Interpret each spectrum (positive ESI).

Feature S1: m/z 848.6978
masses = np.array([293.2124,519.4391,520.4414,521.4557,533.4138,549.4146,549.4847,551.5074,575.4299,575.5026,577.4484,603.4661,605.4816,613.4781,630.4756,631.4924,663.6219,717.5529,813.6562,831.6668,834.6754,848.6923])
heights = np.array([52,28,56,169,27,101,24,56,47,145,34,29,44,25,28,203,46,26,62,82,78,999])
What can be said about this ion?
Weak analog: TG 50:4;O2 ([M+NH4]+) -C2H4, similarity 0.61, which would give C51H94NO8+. tR 498 s.

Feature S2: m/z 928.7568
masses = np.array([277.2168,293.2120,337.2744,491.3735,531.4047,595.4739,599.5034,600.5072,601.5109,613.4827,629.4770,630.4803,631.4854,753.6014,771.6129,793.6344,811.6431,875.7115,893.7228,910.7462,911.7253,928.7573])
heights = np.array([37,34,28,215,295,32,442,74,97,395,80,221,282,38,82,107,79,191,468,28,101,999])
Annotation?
Tentative composition C57H102NO8+. Estimated probability 0.90. tR 506 s.
Fragment ions: m/z 277.2168 C18H29O2+ | m/z 293.2120 C18H29O3+ | m/z 337.2744 C21H37O3+ | m/z 491.3735 C30H51O5+ | m/z 531.4047 C33H55O5+ | m/z 595.4739 C39H63O4+ | m/z 599.5034 C39H67O4+ | m/z 601.5109 C38H67NO4+• | m/z 613.4827 C39H65O5+ | m/z 629.4770 C39H65O6+ | m/z 631.4854 C38H65NO6+• | m/z 753.6014 C48H81O6+ (C9H21NO2 lost) | m/z 771.6129 C48H83O7+ (C9H19NO lost) | m/z 811.6431 C51H87O7+ (C6H15NO lost) | m/z 875.7115 C57H95O6+ (2 H2O + NH3 lost) | m/z 893.7228 C57H97O7+ (H2O + NH3 lost) | m/z 910.7462 C57H100NO7+ (H2O lost) | m/z 928.7573 precursor

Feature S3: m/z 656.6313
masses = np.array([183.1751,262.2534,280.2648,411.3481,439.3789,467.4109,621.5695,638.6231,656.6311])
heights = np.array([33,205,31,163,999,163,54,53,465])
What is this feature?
Tentative composition C44H82NO2+. A better scan would help confirm this. tR 517 s.

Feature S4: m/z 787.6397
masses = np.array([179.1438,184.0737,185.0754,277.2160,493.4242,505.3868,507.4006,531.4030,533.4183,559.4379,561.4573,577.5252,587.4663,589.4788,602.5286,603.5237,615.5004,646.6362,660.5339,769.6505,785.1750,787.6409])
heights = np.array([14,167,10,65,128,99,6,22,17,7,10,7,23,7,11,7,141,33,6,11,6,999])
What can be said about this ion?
Tentative composition C45H89NO7P+. tR 502 s.

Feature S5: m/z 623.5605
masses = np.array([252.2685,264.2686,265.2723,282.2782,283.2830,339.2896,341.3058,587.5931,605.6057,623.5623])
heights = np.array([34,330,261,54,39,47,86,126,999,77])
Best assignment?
Tentative composition C39H75O5+. Some main peaks are unassigned, so the spectrum may be mixed. tR 510 s.

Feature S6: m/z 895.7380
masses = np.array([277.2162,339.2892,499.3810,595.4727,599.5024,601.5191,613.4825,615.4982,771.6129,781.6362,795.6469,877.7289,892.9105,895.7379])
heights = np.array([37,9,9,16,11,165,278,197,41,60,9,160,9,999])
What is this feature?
Tentative composition C57H99O7+. tR 516 s.
Fragment ions: m/z 277.2162 C18H29O2+ | m/z 595.4727 C39H63O4+ | m/z 601.5191 C39H69O4+ | m/z 613.4825 C39H65O5+ | m/z 615.4982 C39H67O5+ | m/z 771.6129 C48H83O7+ (C9H16 lost) | m/z 781.6362 C50H85O6+ (C7H14O lost) | m/z 877.7289 C57H97O6+ (H2O lost) | m/z 895.7379 precursor

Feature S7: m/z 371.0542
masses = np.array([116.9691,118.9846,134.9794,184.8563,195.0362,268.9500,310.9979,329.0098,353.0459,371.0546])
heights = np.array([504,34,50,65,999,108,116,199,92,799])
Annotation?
Likely metal adduct ion. Estimated probability 0.78. tR 511 s.

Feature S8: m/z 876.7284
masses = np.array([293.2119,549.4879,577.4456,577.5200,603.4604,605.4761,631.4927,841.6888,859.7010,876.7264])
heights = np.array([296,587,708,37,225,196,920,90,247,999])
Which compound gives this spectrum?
Tentative composition C53H98NO8+. tR 516 s.
Fragment ions: m/z 293.2119 C18H29O3+ | m/z 549.4879 C35H65O4+ | m/z 577.4456 C35H61O6+ | m/z 577.5200 C37H69O4+ | m/z 603.4604 C37H63O6+ | m/z 605.4761 C37H65O6+ | m/z 631.4927 C39H67O6+ | m/z 841.6888 C53H93O7+ (H2O + NH3 lost) | m/z 859.7010 C53H95O8+ (NH3 lost) | m/z 876.7264 precursor

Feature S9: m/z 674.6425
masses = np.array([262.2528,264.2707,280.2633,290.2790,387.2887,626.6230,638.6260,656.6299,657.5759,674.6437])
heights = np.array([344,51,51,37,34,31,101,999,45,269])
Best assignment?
Probably Cer 42:0;O2, C42H85NO3, as [M+Na]+. This ion alone may not settle the call. Estimated probability 0.79. tR 518 s.
Fragment ions: m/z 262.2528 C18H32N+ | m/z 280.2633 C18H34NO+ | m/z 656.6299 C42H83NNaO2+ (H2O lost) | m/z 674.6437 precursor

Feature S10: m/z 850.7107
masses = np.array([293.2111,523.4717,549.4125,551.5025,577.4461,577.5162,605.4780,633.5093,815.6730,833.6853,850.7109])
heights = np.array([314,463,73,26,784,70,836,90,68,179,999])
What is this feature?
Tentative composition C51H96NO8+. tR 513 s.
Fragment ions: m/z 293.2111 C18H29O3+ | m/z 523.4717 C33H63O4+ | m/z 577.4461 C35H61O6+ | m/z 605.4780 C37H65O6+ | m/z 633.5093 C39H69O6+ | m/z 815.6730 C51H91O7+ (H2O + NH3 lost) | m/z 833.6853 C51H93O8+ (NH3 lost) | m/z 850.7109 precursor

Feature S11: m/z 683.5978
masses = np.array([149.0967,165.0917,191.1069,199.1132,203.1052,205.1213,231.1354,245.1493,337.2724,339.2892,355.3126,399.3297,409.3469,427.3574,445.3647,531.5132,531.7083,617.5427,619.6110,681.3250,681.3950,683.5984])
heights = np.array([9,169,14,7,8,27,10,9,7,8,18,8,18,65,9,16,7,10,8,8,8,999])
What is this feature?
Tentative composition C45H79O4+. Estimated probability 0.73. tR 500 s.
Fragment ions: m/z 149.0967 C10H13O+ | m/z 165.0917 C10H13O2+ | m/z 191.1069 C12H15O2+ | m/z 199.1132 C14H15O+ | m/z 337.2724 C21H37O3+ | m/z 339.2892 C21H39O3+ | m/z 409.3469 C29H45O+ | m/z 427.3574 C29H47O2+ | m/z 531.5132 C36H67O2+ (C9H12O2 lost) | m/z 683.5984 precursor

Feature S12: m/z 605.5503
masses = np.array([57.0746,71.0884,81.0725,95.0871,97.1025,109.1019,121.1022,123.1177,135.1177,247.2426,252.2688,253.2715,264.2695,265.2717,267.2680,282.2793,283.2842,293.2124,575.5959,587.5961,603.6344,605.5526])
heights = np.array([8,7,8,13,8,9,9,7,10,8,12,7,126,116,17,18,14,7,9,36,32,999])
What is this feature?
Low-mass fragments fit 135.1177 C10H15+, 123.1177 C9H15+, 121.1022 C9H13+, 109.1019 C8H13+. tR 509 s.

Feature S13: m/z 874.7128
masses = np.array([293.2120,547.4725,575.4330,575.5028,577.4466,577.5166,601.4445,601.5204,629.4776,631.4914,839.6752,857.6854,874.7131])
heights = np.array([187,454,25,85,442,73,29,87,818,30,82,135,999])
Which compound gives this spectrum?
Tentative composition C53H96NO8+. tR 502 s.
Fragment ions: m/z 293.2120 C18H29O3+ | m/z 547.4725 C35H63O4+ | m/z 575.5028 C37H67O4+ | m/z 577.4466 C35H61O6+ | m/z 601.5204 C39H69O4+ | m/z 629.4776 C39H65O6+ | m/z 839.6752 C53H91O7+ (H2O + NH3 lost) | m/z 857.6854 C53H93O8+ (NH3 lost) | m/z 874.7131 precursor

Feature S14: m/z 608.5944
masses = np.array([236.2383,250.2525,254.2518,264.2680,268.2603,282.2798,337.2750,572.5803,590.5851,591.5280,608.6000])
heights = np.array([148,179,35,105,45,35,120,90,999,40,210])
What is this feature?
A weak lead: Cer 39:1;O2, C39H77NO3, [M+H]+. Estimated probability 0.60. tR 497 s.
Fragment ions: m/z 236.2383 C16H30N+ | m/z 250.2525 C17H32N+ | m/z 264.2680 C18H34N+ | m/z 572.5803 C39H74NO+ (2 H2O lost) | m/z 590.5851 C39H76NO2+ (H2O lost) | m/z 608.6000 precursor

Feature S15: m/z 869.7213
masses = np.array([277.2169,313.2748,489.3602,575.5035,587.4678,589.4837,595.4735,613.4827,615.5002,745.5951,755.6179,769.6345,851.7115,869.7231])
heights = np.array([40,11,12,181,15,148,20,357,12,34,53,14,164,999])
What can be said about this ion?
Tentative composition C55H97O7+. tR 513 s.
Fragment ions: m/z 277.2169 C18H29O2+ | m/z 575.5035 C37H67O4+ | m/z 587.4678 C37H63O5+ | m/z 589.4837 C37H65O5+ | m/z 595.4735 C39H63O4+ | m/z 613.4827 C39H65O5+ | m/z 745.5951 C46H81O7+ (C9H16 lost) | m/z 755.6179 C48H83O6+ (C7H14O lost) | m/z 851.7115 C55H95O6+ (H2O lost) | m/z 869.7231 precursor

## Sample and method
Species named by the depositors: Homo sapiens/Rattus norvegicus
Study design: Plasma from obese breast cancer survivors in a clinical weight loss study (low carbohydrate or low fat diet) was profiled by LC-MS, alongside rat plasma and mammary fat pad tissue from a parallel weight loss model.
Method: QTOF positive mode
Project: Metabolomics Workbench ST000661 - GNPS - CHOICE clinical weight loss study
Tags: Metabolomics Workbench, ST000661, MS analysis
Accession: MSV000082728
